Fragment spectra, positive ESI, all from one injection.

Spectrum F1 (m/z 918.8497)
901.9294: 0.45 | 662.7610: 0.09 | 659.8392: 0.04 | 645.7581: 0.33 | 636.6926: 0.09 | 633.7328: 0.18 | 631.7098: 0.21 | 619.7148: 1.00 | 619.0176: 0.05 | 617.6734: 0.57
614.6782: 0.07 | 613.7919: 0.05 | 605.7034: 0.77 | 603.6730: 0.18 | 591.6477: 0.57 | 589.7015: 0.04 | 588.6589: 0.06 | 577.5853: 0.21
Ion formula probably C58H112NO6+. Elutes at 29.3 min.

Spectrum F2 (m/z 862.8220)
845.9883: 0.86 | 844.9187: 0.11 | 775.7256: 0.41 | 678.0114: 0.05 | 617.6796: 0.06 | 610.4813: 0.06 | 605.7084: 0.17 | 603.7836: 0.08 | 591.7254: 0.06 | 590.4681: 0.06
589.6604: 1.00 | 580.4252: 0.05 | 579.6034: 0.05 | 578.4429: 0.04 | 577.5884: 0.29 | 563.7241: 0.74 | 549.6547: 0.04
Ion formula probably C55H108NO5+. A better scan would help confirm this. Elutes at 29.3 min.

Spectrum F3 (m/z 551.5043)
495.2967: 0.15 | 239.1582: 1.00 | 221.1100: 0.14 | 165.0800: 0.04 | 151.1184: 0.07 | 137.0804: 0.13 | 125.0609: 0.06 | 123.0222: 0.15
Ion formula C35H67O4+; adduct and structure open. A better scan would help confirm this. Elutes at 29.4 min.

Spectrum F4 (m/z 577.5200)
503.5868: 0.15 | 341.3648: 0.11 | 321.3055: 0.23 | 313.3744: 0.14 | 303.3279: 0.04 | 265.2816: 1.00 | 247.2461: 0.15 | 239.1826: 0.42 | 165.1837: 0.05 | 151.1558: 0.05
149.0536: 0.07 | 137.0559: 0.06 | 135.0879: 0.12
Ion formula C37H69O4+; adduct and structure open. A better scan would help confirm this. Much of the strong signal is not assigned to this ion. Elutes at 29.4 min.

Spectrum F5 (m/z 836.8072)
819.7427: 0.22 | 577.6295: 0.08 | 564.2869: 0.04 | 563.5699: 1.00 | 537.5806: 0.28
Ion formula probably C53H106NO5+. A better scan would help confirm this. Much of the strong signal is not assigned to this ion. Elutes at 29.4 min.

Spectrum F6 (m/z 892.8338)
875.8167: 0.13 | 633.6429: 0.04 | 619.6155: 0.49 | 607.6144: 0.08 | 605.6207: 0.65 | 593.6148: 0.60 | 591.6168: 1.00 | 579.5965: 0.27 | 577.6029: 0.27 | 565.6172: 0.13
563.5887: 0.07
Ion formula C56H110NO6+; adduct and structure open. A better scan would help confirm this. Elutes at 29.4 min.

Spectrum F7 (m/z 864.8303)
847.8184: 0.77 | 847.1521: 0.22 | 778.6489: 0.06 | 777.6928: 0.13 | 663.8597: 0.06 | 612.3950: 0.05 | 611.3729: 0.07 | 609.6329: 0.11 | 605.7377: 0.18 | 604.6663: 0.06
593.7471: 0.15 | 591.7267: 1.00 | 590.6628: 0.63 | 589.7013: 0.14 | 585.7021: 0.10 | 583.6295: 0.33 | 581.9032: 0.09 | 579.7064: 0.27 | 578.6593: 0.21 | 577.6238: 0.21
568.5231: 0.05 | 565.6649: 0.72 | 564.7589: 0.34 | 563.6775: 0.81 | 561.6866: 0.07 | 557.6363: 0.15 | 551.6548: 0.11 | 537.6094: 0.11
Ion formula probably C55H108NO5+. The selected precursor is its M+2 isotope peak. Elutes at 29.4 min.

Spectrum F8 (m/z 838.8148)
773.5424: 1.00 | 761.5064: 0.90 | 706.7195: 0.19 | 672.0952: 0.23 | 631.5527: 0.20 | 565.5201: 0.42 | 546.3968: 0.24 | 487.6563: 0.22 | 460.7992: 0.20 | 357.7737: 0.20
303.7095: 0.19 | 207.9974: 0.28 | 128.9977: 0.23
Ion formula probably C53H106NO5+. The selected precursor is its M+2 isotope peak. Elutes at 29.5 min.

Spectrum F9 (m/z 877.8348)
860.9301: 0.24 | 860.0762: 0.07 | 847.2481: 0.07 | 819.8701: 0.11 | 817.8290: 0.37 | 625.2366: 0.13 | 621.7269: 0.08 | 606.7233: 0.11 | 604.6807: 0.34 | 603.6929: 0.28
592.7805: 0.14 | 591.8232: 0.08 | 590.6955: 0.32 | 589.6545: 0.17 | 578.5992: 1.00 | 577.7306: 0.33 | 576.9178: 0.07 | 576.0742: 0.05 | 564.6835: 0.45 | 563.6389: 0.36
Ion formula probably C55H109N2O5+. This ion alone may not settle the call. Elutes at 29.5 min.

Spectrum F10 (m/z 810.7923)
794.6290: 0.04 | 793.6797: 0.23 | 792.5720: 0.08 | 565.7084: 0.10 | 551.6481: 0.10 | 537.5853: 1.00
Ion formula probably C51H104NO5+. Confidence 0.56. Elutes at 29.5 min.

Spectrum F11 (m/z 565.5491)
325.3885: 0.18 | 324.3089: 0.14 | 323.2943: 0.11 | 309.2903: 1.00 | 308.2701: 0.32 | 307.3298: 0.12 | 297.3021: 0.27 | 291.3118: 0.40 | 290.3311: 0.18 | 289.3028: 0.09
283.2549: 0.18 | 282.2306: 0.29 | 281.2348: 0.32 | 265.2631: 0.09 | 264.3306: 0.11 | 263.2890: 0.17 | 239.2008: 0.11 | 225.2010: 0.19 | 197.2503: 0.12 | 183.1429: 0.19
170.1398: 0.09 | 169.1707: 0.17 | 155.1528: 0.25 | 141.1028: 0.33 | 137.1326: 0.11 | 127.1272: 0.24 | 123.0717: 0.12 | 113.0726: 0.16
Fragments with one fitting formula: 169.1707 C10H21N2+, 141.1028 C7H13N2O+, 137.1326 C10H17+. Elutes at 29.5 min.

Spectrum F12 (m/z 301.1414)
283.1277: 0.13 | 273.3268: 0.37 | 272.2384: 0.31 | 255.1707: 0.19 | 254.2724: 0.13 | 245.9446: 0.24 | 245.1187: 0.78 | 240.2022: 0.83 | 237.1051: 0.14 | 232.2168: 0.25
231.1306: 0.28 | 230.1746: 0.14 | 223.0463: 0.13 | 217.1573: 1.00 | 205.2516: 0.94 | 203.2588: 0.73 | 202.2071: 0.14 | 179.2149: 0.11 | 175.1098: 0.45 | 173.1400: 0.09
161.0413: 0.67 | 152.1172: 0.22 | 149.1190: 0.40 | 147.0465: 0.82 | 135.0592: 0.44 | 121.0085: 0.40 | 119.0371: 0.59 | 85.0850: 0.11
Ion formula probably C16H22NaO4+. Much of the strong signal is not assigned to this ion. Elutes at 29.6 min.

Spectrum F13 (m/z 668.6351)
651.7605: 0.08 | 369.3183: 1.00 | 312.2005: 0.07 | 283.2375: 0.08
Ion formula probably C45H82NO2+. Elutes at 29.6 min.

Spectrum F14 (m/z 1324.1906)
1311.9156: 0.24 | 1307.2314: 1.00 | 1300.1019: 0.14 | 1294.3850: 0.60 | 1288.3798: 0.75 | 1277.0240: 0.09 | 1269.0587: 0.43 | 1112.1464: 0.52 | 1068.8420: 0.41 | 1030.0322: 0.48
Ion formula C90H156NaO4+; adduct and structure open. This ion alone may not settle the call. Elutes at 29.7 min.

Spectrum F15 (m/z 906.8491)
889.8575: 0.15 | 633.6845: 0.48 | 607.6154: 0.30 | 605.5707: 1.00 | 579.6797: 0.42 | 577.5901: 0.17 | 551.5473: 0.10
Ion formula probably C57H112NO6+. Elutes at 29.7 min.

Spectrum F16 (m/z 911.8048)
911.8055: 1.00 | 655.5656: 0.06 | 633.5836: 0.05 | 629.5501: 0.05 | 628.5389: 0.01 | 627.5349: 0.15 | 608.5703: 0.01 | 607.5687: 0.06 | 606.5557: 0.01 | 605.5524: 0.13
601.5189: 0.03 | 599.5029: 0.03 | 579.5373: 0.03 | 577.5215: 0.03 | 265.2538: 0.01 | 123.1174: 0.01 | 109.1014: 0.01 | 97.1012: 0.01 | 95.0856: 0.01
Ion C57H108NaO6+, likely [M+Na]+ of C57H108O6; structure open. Confidence 0.86. Elutes at 29.8 min.
Peak formulas, by exact mass: 911.8055: precursor | 655.5656: C41H76NaO4+ | 627.5349: C39H72NaO4+ | 607.5687: C39H75O4+ | 605.5524: C39H73O4+ | 599.5029: C37H68NaO4+ | 579.5373: C37H71O4+ | 577.5215: C37H69O4+ | 265.2538: C18H33O+ | 123.1174: C9H15+ | 109.1014: C8H13+ | 97.1012: C7H13+ | 95.0856: C7H11+

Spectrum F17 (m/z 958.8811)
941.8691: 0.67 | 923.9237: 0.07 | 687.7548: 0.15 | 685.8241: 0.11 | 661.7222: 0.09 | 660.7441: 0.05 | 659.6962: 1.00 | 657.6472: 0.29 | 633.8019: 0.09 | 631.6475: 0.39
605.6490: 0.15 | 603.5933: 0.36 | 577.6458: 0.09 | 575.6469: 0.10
Ion formula probably C61H116NO6+. Elutes at 29.8 min.

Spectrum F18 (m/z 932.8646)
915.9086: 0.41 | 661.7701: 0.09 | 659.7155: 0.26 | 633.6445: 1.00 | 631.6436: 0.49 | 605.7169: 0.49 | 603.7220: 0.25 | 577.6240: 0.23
Ion formula probably C59H114NO6+. Elutes at 29.8 min.

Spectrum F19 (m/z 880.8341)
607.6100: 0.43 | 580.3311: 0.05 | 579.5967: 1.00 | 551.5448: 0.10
Ion formula probably C55H110NO6+. Confidence 0.60. Elutes at 29.8 min.

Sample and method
Sample origin: Homo sapiens
Acquired on: LTQ Orbitrap Velos
Method: positive ion mode lipidomics, LC-MS/MS
Genotype: ZIKV NS4B expression
Strain: HEK293T cell line
Material: cultured cells (lipid extract)
Title: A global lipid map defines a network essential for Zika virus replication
